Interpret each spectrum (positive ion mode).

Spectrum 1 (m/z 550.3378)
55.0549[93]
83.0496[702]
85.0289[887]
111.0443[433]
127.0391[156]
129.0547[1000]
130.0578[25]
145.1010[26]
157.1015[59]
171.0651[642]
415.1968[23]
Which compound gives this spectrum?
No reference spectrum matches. No formula scored well. Low-mass fragments fit 157.1015 C12H13+, 129.0547 C6H9O3+, 127.0391 C6H7O3+, 111.0443 C6H7O2+, 85.0289 C4H5O2+, 83.0496 C5H7O+. Observed at 5.7 min.

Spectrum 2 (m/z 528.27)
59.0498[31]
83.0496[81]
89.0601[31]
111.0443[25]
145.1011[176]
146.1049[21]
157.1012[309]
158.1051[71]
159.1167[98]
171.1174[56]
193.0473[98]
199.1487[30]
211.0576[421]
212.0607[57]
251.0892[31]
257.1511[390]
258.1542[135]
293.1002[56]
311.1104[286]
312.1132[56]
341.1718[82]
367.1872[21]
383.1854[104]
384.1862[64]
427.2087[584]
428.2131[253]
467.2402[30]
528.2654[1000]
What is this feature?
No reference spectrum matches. No formula scored well. Low-mass fragments fit 171.1174 C13H15+, 159.1167 C12H15+, 157.1012 C12H13+, 145.1011 C11H13+, 89.0601 C4H9O2+, 83.0496 C5H7O+. Observed at 5.7 min.

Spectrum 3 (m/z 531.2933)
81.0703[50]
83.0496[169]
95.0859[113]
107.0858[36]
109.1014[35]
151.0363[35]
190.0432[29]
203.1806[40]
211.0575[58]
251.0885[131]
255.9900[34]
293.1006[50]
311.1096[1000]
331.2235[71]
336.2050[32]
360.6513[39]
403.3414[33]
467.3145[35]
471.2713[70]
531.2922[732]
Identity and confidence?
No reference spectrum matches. No formula scored well. Low-mass fragments fit 95.0859 C7H11+, 83.0496 C5H7O+. Observed at 6.1 min.

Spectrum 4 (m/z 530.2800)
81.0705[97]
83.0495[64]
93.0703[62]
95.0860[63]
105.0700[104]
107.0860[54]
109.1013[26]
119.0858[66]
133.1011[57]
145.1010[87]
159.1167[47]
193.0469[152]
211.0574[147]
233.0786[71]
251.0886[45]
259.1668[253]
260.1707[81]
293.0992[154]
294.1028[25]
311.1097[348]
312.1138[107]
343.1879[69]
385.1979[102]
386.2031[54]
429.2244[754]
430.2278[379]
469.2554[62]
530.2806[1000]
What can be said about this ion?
C28H42NaO8+; most likely C28H42O8 as [M+Na]+. No structure assigned. The selected precursor is its M+1 isotope peak. Confidence 0.87. Observed at 6.2 min.

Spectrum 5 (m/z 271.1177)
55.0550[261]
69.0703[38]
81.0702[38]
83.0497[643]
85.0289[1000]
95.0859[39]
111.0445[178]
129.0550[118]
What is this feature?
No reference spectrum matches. No formula scored well. Low-mass fragments fit 129.0550 C6H9O3+, 111.0445 C6H7O2+, 85.0289 C4H5O2+, 83.0497 C5H7O+. Observed at 6.2 min.

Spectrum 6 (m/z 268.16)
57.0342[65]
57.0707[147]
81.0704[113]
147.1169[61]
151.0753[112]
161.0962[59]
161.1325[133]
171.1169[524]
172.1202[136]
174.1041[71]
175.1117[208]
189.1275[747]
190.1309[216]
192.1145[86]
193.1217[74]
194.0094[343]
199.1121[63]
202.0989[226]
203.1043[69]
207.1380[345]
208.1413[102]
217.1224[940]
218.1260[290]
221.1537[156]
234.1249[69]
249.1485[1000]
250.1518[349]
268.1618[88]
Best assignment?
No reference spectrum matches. No formula scored well. Low-mass fragments fit 81.0704 C6H9+. Observed at 6.2 min.

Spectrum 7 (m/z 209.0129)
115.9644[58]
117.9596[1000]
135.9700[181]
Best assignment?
Likely inorganic or metal-containing ion. Confidence 0.80. Observed at 6.3 min.

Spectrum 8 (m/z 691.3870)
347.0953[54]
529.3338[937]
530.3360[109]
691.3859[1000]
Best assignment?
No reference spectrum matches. No formula scored well. Observed at 6.3 min.

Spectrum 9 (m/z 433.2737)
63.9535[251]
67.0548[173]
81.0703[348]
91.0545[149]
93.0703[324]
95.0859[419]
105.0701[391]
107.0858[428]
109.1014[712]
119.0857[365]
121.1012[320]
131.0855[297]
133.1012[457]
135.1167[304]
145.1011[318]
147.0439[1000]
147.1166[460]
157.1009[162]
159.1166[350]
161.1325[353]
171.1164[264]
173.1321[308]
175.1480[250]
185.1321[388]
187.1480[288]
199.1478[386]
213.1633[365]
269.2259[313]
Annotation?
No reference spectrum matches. No formula scored well. Low-mass fragments fit 161.1325 C12H17+, 159.1166 C12H15+, 147.1166 C11H15+, 145.1011 C11H13+, 135.1167 C10H15+, 133.1012 C10H13+, 131.0855 C10H11+, 119.0857 C9H11+, 109.1014 C8H13+, 107.0858 C8H11+, 105.0701 C8H9+, 95.0859 C7H11+, 93.0703 C7H9+, 91.0545 C7H7+, 81.0703 C6H9+, 67.0548 C5H7+. Observed at 6.8 min.

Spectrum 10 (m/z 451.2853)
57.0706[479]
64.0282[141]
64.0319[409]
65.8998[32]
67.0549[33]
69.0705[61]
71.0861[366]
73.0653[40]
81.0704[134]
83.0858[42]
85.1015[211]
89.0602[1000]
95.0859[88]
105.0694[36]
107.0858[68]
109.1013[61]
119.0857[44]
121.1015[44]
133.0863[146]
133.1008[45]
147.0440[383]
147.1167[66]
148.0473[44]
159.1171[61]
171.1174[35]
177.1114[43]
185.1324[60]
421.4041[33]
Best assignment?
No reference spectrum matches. No formula scored well. Low-mass fragments fit 159.1171 C12H15+, 147.1167 C11H15+, 133.0863 C6H13O3+, 109.1013 C8H13+, 107.0858 C8H11+, 95.0859 C7H11+, 89.0602 C4H9O2+, 85.1015 C6H13+, 81.0704 C6H9+, 71.0861 C5H11+, 69.0705 C5H9+. Commonly read as 89.0602 (polyethylene glycol unit), though other structures fit. Observed at 6.8 min.

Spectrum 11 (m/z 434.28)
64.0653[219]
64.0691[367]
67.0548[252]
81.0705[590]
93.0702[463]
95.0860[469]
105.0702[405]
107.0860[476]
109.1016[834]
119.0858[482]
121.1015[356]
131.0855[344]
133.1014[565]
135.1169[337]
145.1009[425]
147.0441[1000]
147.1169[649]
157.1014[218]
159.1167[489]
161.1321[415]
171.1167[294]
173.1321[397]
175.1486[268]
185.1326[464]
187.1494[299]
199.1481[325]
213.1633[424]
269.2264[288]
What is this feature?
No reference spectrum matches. No formula scored well. Low-mass fragments fit 171.1167 C13H15+, 159.1167 C12H15+, 157.1014 C12H13+, 147.1169 C11H15+, 135.1169 C10H15+, 133.1014 C10H13+, 131.0855 C10H11+, 119.0858 C9H11+, 109.1016 C8H13+, 107.0860 C8H11+, 105.0702 C8H9+, 95.0860 C7H11+, 93.0702 C7H9+, 81.0705 C6H9+, 67.0548 C5H7+. Observed at 6.8 min.

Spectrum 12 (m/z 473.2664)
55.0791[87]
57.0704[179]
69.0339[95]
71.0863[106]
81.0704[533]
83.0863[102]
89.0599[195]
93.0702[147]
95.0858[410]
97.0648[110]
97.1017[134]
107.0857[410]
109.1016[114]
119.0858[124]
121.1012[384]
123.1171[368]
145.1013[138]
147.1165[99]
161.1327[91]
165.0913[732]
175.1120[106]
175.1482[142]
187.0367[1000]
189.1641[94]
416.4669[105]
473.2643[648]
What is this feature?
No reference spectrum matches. No formula scored well. Low-mass fragments fit 165.0913 C10H13O2+, 161.1327 C12H17+, 145.1013 C11H13+, 123.1171 C9H15+, 119.0858 C9H11+, 109.1016 C8H13+, 107.0857 C8H11+, 97.1017 C7H13+, 97.0648 C6H9O+, 95.0858 C7H11+, 93.0702 C7H9+, 89.0599 C4H9O2+, 81.0704 C6H9+, 69.0339 C4H5O+, 57.0704 C4H9+. Commonly read as 89.0599 (polyethylene glycol unit), though other structures fit. Observed at 7.2 min.

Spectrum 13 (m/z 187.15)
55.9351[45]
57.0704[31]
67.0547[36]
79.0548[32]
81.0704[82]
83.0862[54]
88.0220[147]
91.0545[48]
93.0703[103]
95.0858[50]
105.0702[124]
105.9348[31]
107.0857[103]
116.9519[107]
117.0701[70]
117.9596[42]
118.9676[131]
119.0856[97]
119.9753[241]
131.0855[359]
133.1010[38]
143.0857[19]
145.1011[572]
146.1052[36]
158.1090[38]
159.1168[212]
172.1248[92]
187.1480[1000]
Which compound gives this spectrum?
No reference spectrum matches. No formula scored well. Low-mass fragments fit 159.1168 C12H15+, 145.1011 C11H13+, 131.0855 C10H11+, 119.0856 C9H11+, 117.0701 C9H9+, 107.0857 C8H11+, 105.0702 C8H9+, 95.0858 C7H11+, 93.0703 C7H9+, 91.0545 C7H7+, 83.0862 C6H11+, 81.0704 C6H9+, 79.0548 C6H7+, 67.0547 C5H7+, 57.0704 C4H9+. Observed at 7.2 min.

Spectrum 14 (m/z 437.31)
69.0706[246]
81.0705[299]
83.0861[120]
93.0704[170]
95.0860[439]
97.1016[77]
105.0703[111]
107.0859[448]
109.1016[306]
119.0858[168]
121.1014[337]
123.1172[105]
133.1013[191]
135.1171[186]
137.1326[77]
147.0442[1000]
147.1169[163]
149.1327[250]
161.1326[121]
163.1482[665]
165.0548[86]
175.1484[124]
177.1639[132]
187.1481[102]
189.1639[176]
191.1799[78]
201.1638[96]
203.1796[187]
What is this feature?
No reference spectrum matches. No formula scored well. Low-mass fragments fit 163.1482 C12H19+, 161.1326 C12H17+, 149.1327 C11H17+, 147.1169 C11H15+, 137.1326 C10H17+, 135.1171 C10H15+, 133.1013 C10H13+, 123.1172 C9H15+, 119.0858 C9H11+, 109.1016 C8H13+, 107.0859 C8H11+, 105.0703 C8H9+, 97.1016 C7H13+, 95.0860 C7H11+, 93.0704 C7H9+, 83.0861 C6H11+, 81.0705 C6H9+. Observed at 7.3 min.

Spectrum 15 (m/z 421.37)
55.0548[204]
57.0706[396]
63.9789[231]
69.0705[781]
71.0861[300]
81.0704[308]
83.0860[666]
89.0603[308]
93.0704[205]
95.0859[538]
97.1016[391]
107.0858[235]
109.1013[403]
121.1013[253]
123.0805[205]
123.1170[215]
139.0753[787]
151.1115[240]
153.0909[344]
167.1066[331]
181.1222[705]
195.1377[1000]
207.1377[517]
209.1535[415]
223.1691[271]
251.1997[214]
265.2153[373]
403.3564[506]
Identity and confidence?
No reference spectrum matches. No formula scored well. Low-mass fragments fit 151.1115 C10H15O+, 123.1170 C9H15+, 123.0805 C8H11O+, 109.1013 C8H13+, 107.0858 C8H11+, 97.1016 C7H13+, 95.0859 C7H11+, 93.0704 C7H9+, 89.0603 C4H9O2+, 83.0860 C6H11+, 81.0704 C6H9+, 71.0861 C5H11+, 69.0705 C5H9+, 55.0548 C4H7+. Commonly read as 89.0603 (polyethylene glycol unit), though other structures fit. Observed at 7.6 min.

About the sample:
Source: Euphorbiaceae
Instrument: Q-Exactive Plus
Preparation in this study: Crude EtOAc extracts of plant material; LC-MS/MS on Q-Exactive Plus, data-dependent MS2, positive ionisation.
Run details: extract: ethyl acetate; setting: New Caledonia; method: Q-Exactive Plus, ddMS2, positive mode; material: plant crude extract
Dataset: New Caledonian Euphorbiaceae part2
Accession: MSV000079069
